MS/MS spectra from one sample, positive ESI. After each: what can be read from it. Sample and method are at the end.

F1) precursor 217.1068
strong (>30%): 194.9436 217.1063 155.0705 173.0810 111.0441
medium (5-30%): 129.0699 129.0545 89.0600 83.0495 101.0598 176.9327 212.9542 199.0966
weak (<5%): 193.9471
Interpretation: The ion is C10H17O5+. A better scan would help confirm this. Retention time: 0.1 min.
Peak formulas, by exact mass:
  m/z 83.0495 C5H7O+ (loss of C5H10O4)
  m/z 89.0600 C4H9O2+ (loss of C6H8O3)
  m/z 101.0598 C5H9O2+ (loss of C5H8O3)
  m/z 111.0441 C6H7O2+ (loss of C4H10O3)
  m/z 129.0545 C6H9O3+ (loss of C4H8O2)
  m/z 155.0705 C8H11O3+ (loss of C2H6O2)
  m/z 173.0810 C8H13O4+ (loss of C2H4O)
  m/z 199.0966 C10H15O4+ (loss of H2O)
  m/z 217.1063 precursor

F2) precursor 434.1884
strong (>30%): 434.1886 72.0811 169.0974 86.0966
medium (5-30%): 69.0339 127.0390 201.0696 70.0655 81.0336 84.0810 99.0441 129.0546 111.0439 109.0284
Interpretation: Likely formula C17H31N5O4S2 ([M+H]+, ion C17H32N5O4S2+). A better scan would help confirm this. Retention time: 0.5 min.
Peak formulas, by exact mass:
  m/z 69.0339 C4H5O+
  m/z 70.0655 C4H8N+
  m/z 72.0811 C4H10N+
  m/z 81.0336 C5H5O+
  m/z 84.0810 C5H10N+
  m/z 86.0966 C5H12N+
  m/z 99.0441 C5H7O2+
  m/z 109.0284 C6H5O2+
  m/z 111.0439 C6H7O2+
  m/z 127.0390 C6H7O3+
  m/z 129.0546 C6H9O3+
  m/z 169.0974 C8H13N2O2+
  m/z 434.1886 precursor

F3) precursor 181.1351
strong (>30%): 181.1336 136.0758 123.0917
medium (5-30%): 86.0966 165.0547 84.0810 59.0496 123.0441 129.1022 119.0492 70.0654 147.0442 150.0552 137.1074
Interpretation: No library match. No formula scored well. Fragments with one fitting formula: 137.1074 C8H13N2+, 123.0917 C7H11N2+, 86.0966 C5H12N+, 84.0810 C5H10N+, 70.0654 C4H8N+, 59.0496 C3H7O+. Retention time: 0.5 min.

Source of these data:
Organism: Rattus norvegicus
Mass spectrometer: Q Exactive
Study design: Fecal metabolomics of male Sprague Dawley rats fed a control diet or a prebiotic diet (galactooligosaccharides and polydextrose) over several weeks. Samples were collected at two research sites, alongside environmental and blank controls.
Material: feces
Study: ONR RatStudy
Keywords: Sleep Deprivation
Repository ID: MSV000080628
